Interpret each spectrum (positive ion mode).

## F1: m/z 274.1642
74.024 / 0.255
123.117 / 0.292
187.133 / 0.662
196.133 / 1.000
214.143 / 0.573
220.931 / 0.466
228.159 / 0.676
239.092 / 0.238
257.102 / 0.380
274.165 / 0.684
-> Tentative composition C13H24NO5+. Estimated probability 0.65. tR 4.0 min.
Fragment ions: 274.165 = precursor | 228.159 = C12H22NO3+ (CH2O2 lost) | 214.143 = C11H20NO3+ (C2H4O2 lost) | 196.133 = C11H18NO2+ (C2H6O3 lost) | 187.133 = C10H19O3+ (C3H5NO2 lost) | 123.117 = C9H15+ (C4H9NO5 lost) | 74.024 = C2H4NO2+

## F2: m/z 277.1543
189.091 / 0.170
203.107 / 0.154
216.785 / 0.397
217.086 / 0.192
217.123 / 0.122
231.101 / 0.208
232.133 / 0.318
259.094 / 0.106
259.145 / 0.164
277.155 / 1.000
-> Composition C15H21N2O3+; not identified further. Estimated probability 0.91. tR 4.1 min.
Fragment ions: 277.155 = precursor | 259.145 = C15H19N2O2+ (H2O lost) | 232.133 = C14H18NO2+ (CH3NO lost) | 231.101 = C14H15O3+ (CH6N2 lost) | 217.123 = C14H17O2+ (CH4N2O lost) | 217.086 = C13H13O3+ (C2H8N2 lost) | 203.107 = C13H15O2+ (C2H6N2O lost) | 189.091 = C12H13O2+ (C3H8N2O lost)

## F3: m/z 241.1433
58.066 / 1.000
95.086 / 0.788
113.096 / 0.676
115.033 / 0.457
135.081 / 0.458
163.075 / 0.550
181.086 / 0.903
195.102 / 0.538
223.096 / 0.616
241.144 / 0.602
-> C13H21O4+; most likely C13H20O4 as [M+H]+. No structure assigned. Estimated probability 0.88. tR 4.1 min.
Fragment ions: 241.144 = precursor | 195.102 = C11H15O3+ (C2H6O lost) | 181.086 = C10H13O3+ (C3H8O lost) | 163.075 = C10H11O2+ (C3H10O2 lost) | 135.081 = C9H11O+ (C4H10O3 lost) | 113.096 = C7H13O+ (C6H8O3 lost) | 95.086 = C7H11+ (C6H10O4 lost)

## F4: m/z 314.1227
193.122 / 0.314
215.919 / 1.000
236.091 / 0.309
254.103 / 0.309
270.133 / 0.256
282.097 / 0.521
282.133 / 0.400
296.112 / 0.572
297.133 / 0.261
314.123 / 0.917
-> Tentative composition C14H20NO7+. This scan alone may not settle the call. tR 4.1 min.

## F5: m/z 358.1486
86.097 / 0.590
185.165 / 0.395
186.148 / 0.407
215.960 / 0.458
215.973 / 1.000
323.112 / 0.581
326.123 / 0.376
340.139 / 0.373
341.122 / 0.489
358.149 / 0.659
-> Likely metal adduct ion. Estimated probability 0.54. tR 4.1 min.

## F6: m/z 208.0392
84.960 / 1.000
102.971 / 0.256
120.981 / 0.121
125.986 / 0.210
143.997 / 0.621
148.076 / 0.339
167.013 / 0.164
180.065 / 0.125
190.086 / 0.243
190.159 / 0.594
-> Likely calcium adduct ion: CaC7H10N3O2+. Estimated probability 0.54. tR 4.1 min.

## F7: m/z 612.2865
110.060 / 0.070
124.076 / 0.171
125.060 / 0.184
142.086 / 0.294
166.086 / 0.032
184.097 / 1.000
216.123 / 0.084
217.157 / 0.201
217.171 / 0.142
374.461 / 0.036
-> C26H46NO15+; most likely C26H45NO15 as [M+H]+. No structure assigned. This scan alone may not settle the call. Estimated probability 0.72. tR 4.1 min.
Fragment ions: 216.123 = C10H18NO4+ | 184.097 = C9H14NO3+ | 142.086 = C7H12NO2+ | 125.060 = C7H9O2+ | 124.076 = C7H10NO+ | 110.060 = C6H8NO+

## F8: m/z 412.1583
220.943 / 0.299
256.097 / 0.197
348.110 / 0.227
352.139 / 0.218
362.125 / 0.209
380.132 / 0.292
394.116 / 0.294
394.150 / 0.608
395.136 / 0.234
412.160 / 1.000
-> Composition C19H26NO9+; not identified further. tR 4.1 min.

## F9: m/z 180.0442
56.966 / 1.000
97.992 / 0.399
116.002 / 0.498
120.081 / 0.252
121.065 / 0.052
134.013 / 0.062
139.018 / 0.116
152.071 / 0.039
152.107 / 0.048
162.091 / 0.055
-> Likely calcium adduct ion: CaC6H10N3O+. Estimated probability 0.77. tR 4.1 min.

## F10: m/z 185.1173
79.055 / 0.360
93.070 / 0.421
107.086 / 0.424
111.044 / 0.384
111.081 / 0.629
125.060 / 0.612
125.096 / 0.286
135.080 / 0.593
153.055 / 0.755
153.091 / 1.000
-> Tentatively the lipid FA 9:2;O methyl ester (C10H16O3, [M+H]+). Estimated probability 0.53. tR 4.2 min.
Fragment ions: 153.091 = C9H13O2+ (CH4O lost) | 135.080 = C9H11O+ (CH6O2 lost) | 125.096 = C8H13O+ (C2H4O2 lost) | 125.060 = C7H9O2+ (C3H8O lost) | 111.081 = C7H11O+ (C3H6O2 lost) | 111.044 = C6H7O2+ (C4H10O lost) | 107.086 = C8H11+ (C2H6O3 lost) | 93.070 = C7H9+ (C3H8O3 lost) | 79.055 = C6H7+ (C4H10O3 lost)

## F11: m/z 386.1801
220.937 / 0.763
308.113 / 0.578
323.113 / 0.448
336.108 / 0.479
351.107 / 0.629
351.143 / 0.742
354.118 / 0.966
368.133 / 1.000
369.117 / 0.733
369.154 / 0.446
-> Tentative composition C18H28NO8+. This scan alone may not settle the call. tR 4.2 min.

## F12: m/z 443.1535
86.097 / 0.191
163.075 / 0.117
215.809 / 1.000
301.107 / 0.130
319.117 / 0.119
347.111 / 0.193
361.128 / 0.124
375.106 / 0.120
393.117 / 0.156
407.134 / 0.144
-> Likely metal adduct ion. Estimated probability 0.55. tR 4.2 min.

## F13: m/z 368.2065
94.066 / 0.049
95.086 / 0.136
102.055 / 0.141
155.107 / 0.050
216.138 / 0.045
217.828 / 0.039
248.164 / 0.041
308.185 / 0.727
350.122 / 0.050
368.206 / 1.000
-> C19H30NO6+; most likely C19H29NO6 as [M+H]+. No structure assigned. Estimated probability 0.88. tR 4.2 min.
Fragment ions: 368.206 = precursor | 308.185 = C17H26NO4+ (C2H4O2 lost) | 248.164 = C15H22NO2+ (C4H8O4 lost) | 216.138 = C14H18NO+ (C5H12O5 lost) | 155.107 = C9H15O2+ | 102.055 = C4H8NO2+ | 95.086 = C7H11+ | 94.066 = C6H8N+

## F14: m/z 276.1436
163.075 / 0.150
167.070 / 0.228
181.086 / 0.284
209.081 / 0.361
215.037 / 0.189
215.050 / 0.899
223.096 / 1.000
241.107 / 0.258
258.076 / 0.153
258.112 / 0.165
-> Likely calcium adduct ion: CaC7H25N4O3Na+. Estimated probability 0.52. tR 4.2 min.

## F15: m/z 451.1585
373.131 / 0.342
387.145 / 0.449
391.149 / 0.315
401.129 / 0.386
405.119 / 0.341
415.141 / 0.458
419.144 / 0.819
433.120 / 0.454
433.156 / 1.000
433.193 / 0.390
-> Losses from the precursor: CH2O2 + H2O to 387.145. No confident formula. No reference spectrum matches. tR 4.2 min.

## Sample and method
Source given for the study: environmental samples
Method: laboratory 8
Material: algae extract 15% in marine DOM
Extract: PPL solid-phase extraction
Data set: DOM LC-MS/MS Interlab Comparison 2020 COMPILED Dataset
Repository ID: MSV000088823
